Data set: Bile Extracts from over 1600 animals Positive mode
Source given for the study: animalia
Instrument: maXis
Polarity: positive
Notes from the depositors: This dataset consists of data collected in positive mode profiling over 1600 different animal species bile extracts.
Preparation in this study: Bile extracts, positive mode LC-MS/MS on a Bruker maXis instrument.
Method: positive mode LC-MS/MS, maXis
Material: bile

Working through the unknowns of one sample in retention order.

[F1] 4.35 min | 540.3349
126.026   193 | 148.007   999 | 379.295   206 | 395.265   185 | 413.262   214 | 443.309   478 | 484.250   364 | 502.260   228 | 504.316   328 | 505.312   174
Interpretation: Tentative composition C29H50NO6S+. Likely class: Steroids and steroid derivatives. Confidence 0.52.
Peak assignments: 148.007 C4H6NO3S+ | 379.295 C27H39O+ | 504.316 C29H46NO4S+ loss of 2 H2O
Candidates for C29H51NO7S [M+H-H2O]+, with the chance of each: CC(CCCC(C)C1CCC2C3C(O)CC4CC(O)CCC4(C)C3CC(O)C12C)C(=O)NCCS(=O)(=O)O, p=10% | none of these, p=90%

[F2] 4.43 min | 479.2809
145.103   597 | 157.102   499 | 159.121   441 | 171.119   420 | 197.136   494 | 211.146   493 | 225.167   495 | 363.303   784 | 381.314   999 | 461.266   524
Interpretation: Likely formula C27H46O7S ([M+H-2H2O]+, ion C27H43O5S+). Confidence 0.73.
Peak assignments: 145.103 C8H17S+ | 159.121 C9H19S+ | 171.119 C10H19S+ | 197.136 C12H21S+ | 211.146 C16H19+ | 225.167 C14H25S+ | 363.303 C24H43S+ | 381.314 C27H41O+ loss of H2O4S | 461.266 C27H41O4S+ loss of H2O

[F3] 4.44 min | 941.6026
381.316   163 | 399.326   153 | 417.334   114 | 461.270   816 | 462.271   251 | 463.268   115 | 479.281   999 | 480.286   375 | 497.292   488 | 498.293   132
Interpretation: Tentative composition C51H86N2NaO12+. Another ion of the same compound would help confirm this. Confidence 0.64.

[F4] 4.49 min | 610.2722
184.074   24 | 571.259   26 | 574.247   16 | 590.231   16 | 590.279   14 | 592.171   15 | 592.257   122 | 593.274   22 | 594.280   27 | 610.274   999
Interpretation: Mass differences fit H2O to 592.257, 2 H2O to 574.247.

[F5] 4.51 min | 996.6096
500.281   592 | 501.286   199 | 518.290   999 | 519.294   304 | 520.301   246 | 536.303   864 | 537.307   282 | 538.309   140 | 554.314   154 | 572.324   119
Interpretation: Tentative composition C54H87NNaO14+. Another ion of the same compound would help confirm this. Confidence 0.67.

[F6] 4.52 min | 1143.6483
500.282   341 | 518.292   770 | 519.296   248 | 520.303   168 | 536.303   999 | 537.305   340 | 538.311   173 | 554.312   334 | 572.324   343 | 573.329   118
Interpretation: Ion formula C58H99N2O16S2+; adduct and structure open. Another ion of the same compound would help confirm this. Some main peaks are unassigned, so the spectrum may be mixed.

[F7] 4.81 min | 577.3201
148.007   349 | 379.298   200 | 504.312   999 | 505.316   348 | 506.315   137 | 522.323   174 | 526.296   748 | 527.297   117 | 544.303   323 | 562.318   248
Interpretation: Tentative composition C30H50NaO7S+. Another ion of the same compound would help confirm this. Confidence 0.70.

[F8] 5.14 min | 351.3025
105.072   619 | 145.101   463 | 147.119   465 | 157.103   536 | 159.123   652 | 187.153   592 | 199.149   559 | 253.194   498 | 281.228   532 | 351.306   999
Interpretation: Ion formula C26H39+; adduct and structure open. Confidence 0.94.
Peak assignments: 145.101 C11H13+ | 199.149 C15H19+ | 253.194 C19H25+ loss of C7H14 | 281.228 C21H29+ loss of C5H10 | 351.306 C26H39+ (precursor)

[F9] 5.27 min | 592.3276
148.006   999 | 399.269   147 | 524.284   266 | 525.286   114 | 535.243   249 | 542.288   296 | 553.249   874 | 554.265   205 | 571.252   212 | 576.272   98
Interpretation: Tentative composition C30H51NNaO7S+. This scan alone may not settle the call. Confidence 0.85.
Peak assignments: 148.006 C4H6NO3S+

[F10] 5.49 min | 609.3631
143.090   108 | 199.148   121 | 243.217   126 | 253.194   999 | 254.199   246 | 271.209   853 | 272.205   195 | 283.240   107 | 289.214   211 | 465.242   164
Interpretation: Tentative composition C33H53O10+. This scan alone may not settle the call. Some main peaks are unassigned, so the spectrum may be mixed.

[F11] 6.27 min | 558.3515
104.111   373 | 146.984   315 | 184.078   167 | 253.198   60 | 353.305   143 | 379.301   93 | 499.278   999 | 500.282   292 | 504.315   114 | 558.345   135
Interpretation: Probably LPC 19:1, C27H54NO7P, as [M+Na]+. Confidence 0.76.
Peak assignments: 146.984 C4H4O4P+ | 499.278 C24H45NaO7P+ loss of C3H9N

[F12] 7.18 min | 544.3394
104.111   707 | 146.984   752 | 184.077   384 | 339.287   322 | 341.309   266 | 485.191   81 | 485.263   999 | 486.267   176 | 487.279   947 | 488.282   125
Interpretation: Tentatively the lipid LPC 18:1 (C26H52NO7P, [M+Na]+). Confidence 0.68.
Peak assignments: 146.984 C4H4O4P+ | 184.077 C12H10NO+ | 485.263 C23H43NaO7P+ loss of C3H9N | 487.279 C23H45NaO7P+ loss of C3H7N

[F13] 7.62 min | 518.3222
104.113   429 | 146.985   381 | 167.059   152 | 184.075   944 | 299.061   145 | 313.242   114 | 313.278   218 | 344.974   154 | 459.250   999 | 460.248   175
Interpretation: Ion formula C24H50NNaO7P+; adduct and structure open. This scan alone may not settle the call. Confidence 0.98.
Peak assignments: 146.985 C4H4O4P+ | 459.250 C21H41NaO7P+ loss of C3H9N | 460.248 C20H40NNaO7P+ loss of C4H10

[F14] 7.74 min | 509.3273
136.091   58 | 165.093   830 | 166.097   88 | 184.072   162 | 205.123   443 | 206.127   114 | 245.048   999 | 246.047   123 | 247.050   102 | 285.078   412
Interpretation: Likely formula C29H48O5S ([M+H]+, ion C29H49O5S+). Confidence 0.86.
Peak assignments: 165.093 C7H17O2S+ | 245.048 C10H13O5S+ | 285.078 C13H17O5S+
Candidates for C29H48O5S [M+H]+, with the chance of each: Cc1c(C)c2c(c(C)c1OS(=O)(=O)O)CCC(C)(C=CCC(C)CCCC(C)CCCC(C)C)O2 (in silico), p=10% | none of these, p=90%

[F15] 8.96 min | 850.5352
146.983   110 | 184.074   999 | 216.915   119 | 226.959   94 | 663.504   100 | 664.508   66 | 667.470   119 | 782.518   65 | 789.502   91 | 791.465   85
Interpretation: Tentative composition C50H77NO8P+. Confidence 0.56.
Peak assignments: 146.983 C4H4O4P+ | 791.465 C47H68O8P+ loss of C3H9N
Candidates for C50H76NO8P [M+H]+, with the chance of each: CCCCCCCCCCCCCCCC(=O)OCC(COP(=O)([O-])OCC[N+](C)(C)C)OC(=O)CCCCCCCCCc1ccc2ccc3cccc4ccc1c2c34, p=44% | none of these, p=56%
